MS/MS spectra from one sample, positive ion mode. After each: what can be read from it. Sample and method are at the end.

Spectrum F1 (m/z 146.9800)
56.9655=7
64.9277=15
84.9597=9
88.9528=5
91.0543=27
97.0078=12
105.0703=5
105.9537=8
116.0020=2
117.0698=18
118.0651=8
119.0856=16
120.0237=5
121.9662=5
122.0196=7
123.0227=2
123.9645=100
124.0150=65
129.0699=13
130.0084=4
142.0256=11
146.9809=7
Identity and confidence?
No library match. No confident formula. Observed at 2.5 min.

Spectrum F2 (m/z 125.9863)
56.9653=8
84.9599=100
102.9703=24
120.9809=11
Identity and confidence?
Reads as calcium adduct ion (CaC3H4NO2+). Observed at 2.5 min.

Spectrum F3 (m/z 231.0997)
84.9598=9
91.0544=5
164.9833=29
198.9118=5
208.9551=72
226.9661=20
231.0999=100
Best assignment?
Reads as inorganic or metal-containing ion. A better scan would help confirm this. Observed at 2.5 min.

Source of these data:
Organism or sample type: Homo sapiens
Acquired on: Q Exactive
Run type: standard
Method: C18 positive ESI, Q Exactive
Material: standard mix of compounds
Dataset: Amerindians UrbanizationGradient
